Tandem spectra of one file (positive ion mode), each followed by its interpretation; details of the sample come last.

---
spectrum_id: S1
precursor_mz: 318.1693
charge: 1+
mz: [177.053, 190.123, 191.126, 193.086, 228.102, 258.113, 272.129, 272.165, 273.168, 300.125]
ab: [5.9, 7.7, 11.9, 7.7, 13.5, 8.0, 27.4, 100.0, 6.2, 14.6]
Precursor loses CH2O2 to 272.165, C2H6O to 272.129. Ranked ion formulas (unconfirmed): C18H24NO4+, score 0.94. If right, neutral C18H23NO4, [M+H]+. Under C18H24NO4+: peaks explained: 272.165 C17H22NO2+, 272.129 C16H18NO3+, 190.123 C12H16NO+. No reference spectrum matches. Retention time: 11.1 min.

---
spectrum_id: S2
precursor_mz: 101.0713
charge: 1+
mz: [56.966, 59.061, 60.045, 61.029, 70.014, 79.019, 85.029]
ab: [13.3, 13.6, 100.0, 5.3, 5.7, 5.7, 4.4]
Ion formula probably C4H9N2O+. Retention time: 11.1 min.
Peaks:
  m/z 59.061 C2H7N2+ loss of C2H2O
  m/z 60.045 C2H6NO+ loss of C2H3N

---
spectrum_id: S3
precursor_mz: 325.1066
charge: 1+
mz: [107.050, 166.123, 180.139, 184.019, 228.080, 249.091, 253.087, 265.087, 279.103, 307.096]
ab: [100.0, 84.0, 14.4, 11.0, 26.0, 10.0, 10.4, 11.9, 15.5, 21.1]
Ion formula probably C19H17O5+. Retention time: 11.1 min.
Peaks:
  m/z 107.050 C7H7O+
  m/z 228.080 C14H12O3+•
  m/z 253.087 C16H13O3+ loss of C3H4O2
  m/z 265.087 C17H13O3+ loss of C2H4O2
  m/z 279.103 C18H15O3+ loss of CH2O2

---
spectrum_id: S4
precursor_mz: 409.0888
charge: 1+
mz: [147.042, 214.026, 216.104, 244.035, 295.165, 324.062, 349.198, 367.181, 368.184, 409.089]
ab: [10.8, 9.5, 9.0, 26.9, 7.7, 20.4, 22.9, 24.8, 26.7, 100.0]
No confident formula. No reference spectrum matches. Retention time: 11.1 min.

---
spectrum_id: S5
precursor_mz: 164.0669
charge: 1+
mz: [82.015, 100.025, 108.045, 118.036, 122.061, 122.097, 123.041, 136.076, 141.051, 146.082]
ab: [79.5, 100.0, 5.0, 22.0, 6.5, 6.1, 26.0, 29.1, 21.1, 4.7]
No confident formula. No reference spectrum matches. Retention time: 11.1 min.

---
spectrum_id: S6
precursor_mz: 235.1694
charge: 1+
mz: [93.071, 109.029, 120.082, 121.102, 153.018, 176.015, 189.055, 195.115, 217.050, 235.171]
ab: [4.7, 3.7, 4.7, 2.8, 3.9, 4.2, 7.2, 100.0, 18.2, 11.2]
Ion formula C15H23O2+; adduct and structure open. Much of the strong signal is not assigned to this ion. Retention time: 11.1 min.

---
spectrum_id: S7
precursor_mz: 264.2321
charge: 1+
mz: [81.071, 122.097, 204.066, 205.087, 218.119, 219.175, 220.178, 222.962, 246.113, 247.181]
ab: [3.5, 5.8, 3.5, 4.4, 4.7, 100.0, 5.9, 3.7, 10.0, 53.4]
Ion formula probably C17H30NO+. Class: Benzene and substituted derivatives. Retention time: 11.1 min.
Peaks:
  m/z 122.097 C8H12N+
  m/z 219.175 C15H23O+ loss of C2H7N

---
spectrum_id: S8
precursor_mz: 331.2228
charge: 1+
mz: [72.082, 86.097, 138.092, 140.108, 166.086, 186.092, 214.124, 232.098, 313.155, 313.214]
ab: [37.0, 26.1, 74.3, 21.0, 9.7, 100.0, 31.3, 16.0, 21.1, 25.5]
Ion formula probably C16H31N2O5+. Retention time: 11.1 min.
Peaks:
  m/z 72.082 C4H10N+
  m/z 86.097 C5H12N+
  m/z 138.092 C8H12NO+
  m/z 140.108 C8H14NO+
  m/z 166.086 C9H12NO2+
  m/z 214.124 C14H16NO+
  m/z 313.214 C16H29N2O4+ loss of H2O

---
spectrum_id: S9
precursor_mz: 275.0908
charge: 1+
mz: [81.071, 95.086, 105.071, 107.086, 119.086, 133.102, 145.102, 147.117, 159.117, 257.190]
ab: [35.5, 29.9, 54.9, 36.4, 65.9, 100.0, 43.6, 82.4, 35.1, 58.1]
Ion formula probably C15H15O5+. Another ion of the same compound would help confirm this. Retention time: 11.1 min.
Peaks:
  m/z 81.071 C6H9+
  m/z 95.086 C7H11+
  m/z 105.071 C8H9+
  m/z 107.086 C8H11+
  m/z 119.086 C9H11+
  m/z 145.102 C11H13+
  m/z 159.117 C12H15+

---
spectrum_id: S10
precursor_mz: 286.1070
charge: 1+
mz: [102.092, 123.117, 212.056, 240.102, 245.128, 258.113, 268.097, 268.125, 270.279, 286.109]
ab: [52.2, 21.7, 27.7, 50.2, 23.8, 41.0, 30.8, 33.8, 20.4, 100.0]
Ion formula C16H16NO4+; adduct and structure open. Retention time: 11.1 min.

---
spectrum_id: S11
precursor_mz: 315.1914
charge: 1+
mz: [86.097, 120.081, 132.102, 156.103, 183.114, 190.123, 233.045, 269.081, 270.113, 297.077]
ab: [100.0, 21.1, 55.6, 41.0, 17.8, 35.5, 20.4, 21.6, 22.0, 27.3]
Ion formula probably C15H27N2O5+. Retention time: 11.1 min.
Peaks:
  m/z 86.097 C5H12N+
  m/z 120.081 C8H10N+
  m/z 132.102 C6H14NO2+
  m/z 156.103 C8H14NO2+
  m/z 183.114 C9H15N2O2+
  m/z 190.123 C12H16NO+

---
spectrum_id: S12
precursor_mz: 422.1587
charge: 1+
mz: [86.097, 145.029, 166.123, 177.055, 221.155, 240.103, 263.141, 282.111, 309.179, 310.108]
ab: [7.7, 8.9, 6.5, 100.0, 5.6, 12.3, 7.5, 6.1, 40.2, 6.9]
Fragments with one fitting formula: 86.097 C5H12N+. Ranked ion formulas (unconfirmed): C16H28N3O8S+, score 0.42. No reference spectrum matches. Retention time: 11.1 min.

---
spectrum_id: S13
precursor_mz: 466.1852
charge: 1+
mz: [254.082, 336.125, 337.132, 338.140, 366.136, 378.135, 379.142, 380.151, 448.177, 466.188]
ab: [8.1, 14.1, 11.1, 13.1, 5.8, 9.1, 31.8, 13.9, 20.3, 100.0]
Ion formula probably C26H28NO7+. Retention time: 11.1 min.
Peaks:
  m/z 254.082 C15H12NO3+
  m/z 336.125 C20H18NO4+
  m/z 337.132 C20H19NO4+•
  m/z 338.140 C20H20NO4+
  m/z 366.136 C21H20NO5+
  m/z 378.135 C22H20NO5+ loss of C4H8O2
  m/z 379.142 C22H21NO5+•
  m/z 380.151 C22H22NO5+ loss of C4H6O2
  m/z 448.177 C26H26NO6+ loss of H2O
  m/z 466.188 precursor

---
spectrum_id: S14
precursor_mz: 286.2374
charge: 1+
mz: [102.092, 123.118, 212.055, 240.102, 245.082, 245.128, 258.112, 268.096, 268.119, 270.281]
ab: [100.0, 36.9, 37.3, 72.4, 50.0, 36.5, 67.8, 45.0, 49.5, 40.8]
Ion formula probably C16H32NO3+. Much of the strong signal is not assigned to this ion. Retention time: 11.1 min.

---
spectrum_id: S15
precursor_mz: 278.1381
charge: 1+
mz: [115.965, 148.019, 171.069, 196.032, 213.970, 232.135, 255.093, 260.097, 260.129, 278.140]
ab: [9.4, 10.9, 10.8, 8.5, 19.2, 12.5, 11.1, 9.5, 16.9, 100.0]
Ion formula probably C15H20NO4+. Another ion of the same compound would help confirm this. Retention time: 11.2 min.
Peaks:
  m/z 171.069 C11H9NO+•
  m/z 232.135 C14H18NO2+ loss of CH2O2
  m/z 260.129 C15H18NO3+ loss of H2O
  m/z 278.140 precursor

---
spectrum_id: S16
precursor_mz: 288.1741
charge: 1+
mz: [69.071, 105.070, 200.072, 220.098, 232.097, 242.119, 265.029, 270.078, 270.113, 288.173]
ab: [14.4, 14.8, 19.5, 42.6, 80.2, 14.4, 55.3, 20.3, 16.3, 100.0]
Fragments with one fitting formula: 105.070 C8H9+, 69.071 C5H9+. No confident formula. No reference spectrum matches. Retention time: 11.2 min.

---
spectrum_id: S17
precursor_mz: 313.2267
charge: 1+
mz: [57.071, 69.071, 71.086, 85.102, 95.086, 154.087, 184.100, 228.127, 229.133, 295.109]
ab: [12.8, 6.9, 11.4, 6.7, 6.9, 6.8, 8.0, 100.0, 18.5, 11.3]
Fragments with one fitting formula: 95.086 C7H11+, 85.102 C6H13+, 71.086 C5H11+, 69.071 C5H9+, 57.071 C4H9+. Ranked ion formulas (unconfirmed): C20H29N2O+, score 0.36. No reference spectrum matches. Retention time: 11.2 min.

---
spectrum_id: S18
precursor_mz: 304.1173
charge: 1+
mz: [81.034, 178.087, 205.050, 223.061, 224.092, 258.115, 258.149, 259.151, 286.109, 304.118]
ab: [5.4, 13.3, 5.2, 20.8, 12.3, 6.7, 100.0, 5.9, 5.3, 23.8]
Ion formula probably C16H18NO5+. Another ion of the same compound would help confirm this. Much of the strong signal is not assigned to this ion. Retention time: 11.2 min.

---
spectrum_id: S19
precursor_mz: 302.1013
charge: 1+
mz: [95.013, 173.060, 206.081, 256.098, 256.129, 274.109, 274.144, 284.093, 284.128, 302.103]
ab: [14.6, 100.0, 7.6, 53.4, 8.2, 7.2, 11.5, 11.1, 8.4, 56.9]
Precursor loses H2O to 284.093, CH2O2 to 256.098, C5H7NO3 to 173.060. Ranked ion formulas (unconfirmed): C16H16NO5+, score 0.80. If right, neutral C16H15NO5, [M+H]+. Under C16H16NO5+: main product ions: 284.093 C16H14NO4+, 274.109 C15H16NO4+, 256.098 C15H14NO3+, 173.060 C11H9O2+, 95.013 C5H3O2+. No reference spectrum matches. Retention time: 11.2 min.

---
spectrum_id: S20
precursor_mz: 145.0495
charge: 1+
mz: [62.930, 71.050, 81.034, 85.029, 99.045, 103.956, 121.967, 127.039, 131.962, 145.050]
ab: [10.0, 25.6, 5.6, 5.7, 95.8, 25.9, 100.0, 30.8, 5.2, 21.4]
Ion formula C6H9O4+; adduct and structure open. Retention time: 11.2 min.
Peaks:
  m/z 71.050 C4H7O+ loss of C2H2O3
  m/z 81.034 C5H5O+ loss of CH2O2 + H2O
  m/z 85.029 C4H5O2+ loss of C2H4O2
  m/z 99.045 C5H7O2+ loss of CH2O2
  m/z 127.039 C6H7O3+ loss of H2O
  m/z 145.050 precursor

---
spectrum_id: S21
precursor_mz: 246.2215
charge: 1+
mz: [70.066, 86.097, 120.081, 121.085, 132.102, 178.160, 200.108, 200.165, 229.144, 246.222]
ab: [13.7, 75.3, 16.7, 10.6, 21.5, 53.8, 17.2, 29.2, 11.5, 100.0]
Ion formula probably C17H28N+. Retention time: 11.2 min.
Peaks:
  m/z 70.066 C4H8N+
  m/z 86.097 C5H12N+
  m/z 120.081 C8H10N+
  m/z 178.160 C12H20N+ loss of C5H8
  m/z 246.222 precursor

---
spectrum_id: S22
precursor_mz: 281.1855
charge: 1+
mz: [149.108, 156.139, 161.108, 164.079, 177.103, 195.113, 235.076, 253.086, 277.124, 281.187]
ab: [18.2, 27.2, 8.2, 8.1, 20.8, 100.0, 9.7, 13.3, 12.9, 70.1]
Ion formula probably C15H25N2O3+. A better scan would help confirm this. Retention time: 11.2 min.
Peaks:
  m/z 149.108 C9H13N2+
  m/z 156.139 C9H18NO+
  m/z 161.108 C10H13N2+
  m/z 177.103 C10H13N2O+
  m/z 195.113 C10H15N2O2+ loss of C5H10O
  m/z 281.187 precursor

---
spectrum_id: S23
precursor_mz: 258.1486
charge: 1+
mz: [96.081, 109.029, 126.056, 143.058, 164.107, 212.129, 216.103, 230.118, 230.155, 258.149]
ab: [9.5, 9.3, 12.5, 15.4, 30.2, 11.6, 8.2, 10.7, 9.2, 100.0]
Ion formula probably C16H20NO2+. Retention time: 11.2 min.
Peaks:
  m/z 96.081 C6H10N+
  m/z 109.029 C6H5O2+
  m/z 126.056 C6H8NO2+
  m/z 164.107 C10H14NO+ loss of C6H6O
  m/z 216.103 C13H14NO2+ loss of C3H6
  m/z 230.155 C15H20NO+ loss of CO
  m/z 258.149 precursor

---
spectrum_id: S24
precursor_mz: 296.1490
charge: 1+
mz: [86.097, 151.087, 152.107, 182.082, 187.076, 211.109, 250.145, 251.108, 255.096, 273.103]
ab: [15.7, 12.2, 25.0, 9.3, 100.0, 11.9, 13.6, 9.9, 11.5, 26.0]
Ion formula probably C15H22NO5+. Retention time: 11.2 min.
Peaks:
  m/z 86.097 C5H12N+
  m/z 152.107 C9H14NO+
  m/z 182.082 C9H12NO3+
  m/z 187.076 C12H11O2+
  m/z 250.145 C14H20NO3+ loss of CH2O2

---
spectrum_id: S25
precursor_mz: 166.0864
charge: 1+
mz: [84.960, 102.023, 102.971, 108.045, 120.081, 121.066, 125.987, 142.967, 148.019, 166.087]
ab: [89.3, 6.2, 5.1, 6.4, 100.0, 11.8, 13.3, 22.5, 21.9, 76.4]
Ion C9H12NO2+, likely [M+H]+ of C9H11NO2; structure open. Retention time: 11.2 min.

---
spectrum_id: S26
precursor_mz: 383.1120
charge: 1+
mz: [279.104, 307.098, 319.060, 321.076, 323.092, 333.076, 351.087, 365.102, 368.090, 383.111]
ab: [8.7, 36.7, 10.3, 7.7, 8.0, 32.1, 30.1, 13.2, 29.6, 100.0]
Precursor loses H2O to 365.102, CH4O to 351.087, C2H4O2 to 323.092. Ranked ion formulas (unconfirmed): C13H23N2O9S+, score 0.42; C16H20ClN4O5+, score 0.11. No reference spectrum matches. Retention time: 11.2 min.

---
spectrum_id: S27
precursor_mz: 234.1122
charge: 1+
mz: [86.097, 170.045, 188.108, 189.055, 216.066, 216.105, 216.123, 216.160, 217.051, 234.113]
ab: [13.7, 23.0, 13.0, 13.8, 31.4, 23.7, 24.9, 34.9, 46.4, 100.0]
Ion formula probably C13H16NO3+. Retention time: 11.2 min.

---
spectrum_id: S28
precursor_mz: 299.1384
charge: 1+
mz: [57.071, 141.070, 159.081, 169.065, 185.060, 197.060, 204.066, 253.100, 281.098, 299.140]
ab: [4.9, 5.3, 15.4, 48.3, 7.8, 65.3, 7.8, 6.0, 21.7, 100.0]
Ion formula probably C17H19N2O3+. This spectrum alone may not be enough to confirm it. Retention time: 11.2 min.
Peaks:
  m/z 57.071 C4H9+
  m/z 141.070 C11H9+
  m/z 159.081 C11H11O+
  m/z 169.065 C12H9O+
  m/z 185.060 C12H9O2+
  m/z 197.060 C13H9O2+
  m/z 204.066 C11H10NO3+ loss of C6H9N
  m/z 299.140 precursor

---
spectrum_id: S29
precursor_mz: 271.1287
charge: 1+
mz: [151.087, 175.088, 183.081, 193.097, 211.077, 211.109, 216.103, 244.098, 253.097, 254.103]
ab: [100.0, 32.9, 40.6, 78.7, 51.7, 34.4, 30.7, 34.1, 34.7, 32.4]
Ion formula probably C12H19N2O5+. Another ion of the same compound would help confirm this. Retention time: 11.2 min.
Peaks:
  m/z 151.087 C8H11N2O+
  m/z 175.088 C10H11N2O+ loss of C2H8O4
  m/z 193.097 C10H13N2O2+ loss of C2H6O3
  m/z 211.109 C10H15N2O3+ loss of C2H4O2
  m/z 254.103 C12H16NO5+ loss of NH3

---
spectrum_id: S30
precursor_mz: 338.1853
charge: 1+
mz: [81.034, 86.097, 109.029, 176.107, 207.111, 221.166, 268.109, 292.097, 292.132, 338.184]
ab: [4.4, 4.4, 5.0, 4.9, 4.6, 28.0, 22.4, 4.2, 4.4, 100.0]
Fragments with one fitting formula: 109.029 C6H5O2+, 86.097 C5H12N+, 81.034 C5H5O+. Often a marker: 86.097 (leucine or isoleucine immonium); isomers are possible. Ranked ion formulas (unconfirmed): C20H24N3O2+, score 0.11. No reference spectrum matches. Retention time: 11.2 min.

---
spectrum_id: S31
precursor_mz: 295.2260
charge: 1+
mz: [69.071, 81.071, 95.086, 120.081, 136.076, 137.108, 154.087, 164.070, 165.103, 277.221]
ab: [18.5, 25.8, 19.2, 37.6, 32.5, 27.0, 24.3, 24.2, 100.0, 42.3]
Fragments with one fitting formula: 95.086 C7H11+, 81.071 C6H9+, 69.071 C5H9+. No confident formula. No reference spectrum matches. Retention time: 11.2 min.

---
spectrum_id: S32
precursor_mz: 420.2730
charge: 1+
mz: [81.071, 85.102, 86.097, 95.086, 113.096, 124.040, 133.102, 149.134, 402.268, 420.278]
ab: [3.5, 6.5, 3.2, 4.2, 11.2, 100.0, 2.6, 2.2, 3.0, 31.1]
Fragments with one fitting formula: 124.040 C6H6NO2+, 113.096 C7H13O+, 85.102 C6H13+. Ranked ion formulas (unconfirmed): C24H38NO5+, score 0.31. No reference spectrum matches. Retention time: 11.2 min.

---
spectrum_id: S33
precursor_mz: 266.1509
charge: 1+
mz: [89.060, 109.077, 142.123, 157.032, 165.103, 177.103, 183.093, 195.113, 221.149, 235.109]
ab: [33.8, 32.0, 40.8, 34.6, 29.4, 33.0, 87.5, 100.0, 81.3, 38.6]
Ion C13H20N3O3+, likely [M+H]+ of C13H19N3O3; structure open. A better scan would help confirm this. Retention time: 11.2 min.
Peaks:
  m/z 109.077 C6H9N2+
  m/z 142.123 C8H16NO+
  m/z 165.103 C9H13N2O+
  m/z 177.103 C10H13N2O+ loss of C3H7NO2
  m/z 183.093 C12H11N2+ loss of CH9NO3
  m/z 195.113 C10H15N2O2+ loss of C3H5NO
  m/z 235.109 C12H15N2O3+ loss of CH5N

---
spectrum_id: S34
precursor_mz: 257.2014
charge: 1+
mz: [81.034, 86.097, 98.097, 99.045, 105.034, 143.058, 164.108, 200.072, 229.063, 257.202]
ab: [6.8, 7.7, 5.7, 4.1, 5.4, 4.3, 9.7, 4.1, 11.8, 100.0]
Fragments with one fitting formula: 98.097 C6H12N+, 86.097 C5H12N+. Often a marker: 86.097 (leucine or isoleucine immonium); isomers are possible. No confident formula. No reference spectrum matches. Retention time: 11.2 min.

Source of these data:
Source given for the study: cereal vinegar sediment (food)
Mass spectrometer: Q Exactive HF-X
Study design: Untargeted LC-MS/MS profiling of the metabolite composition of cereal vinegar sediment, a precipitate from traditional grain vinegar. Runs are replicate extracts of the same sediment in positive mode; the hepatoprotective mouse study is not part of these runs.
Method: positive mode, HSS T3, Q Exactive HF-X
Material: cereal vinegar sediment
Extract: 80% methanol
Title: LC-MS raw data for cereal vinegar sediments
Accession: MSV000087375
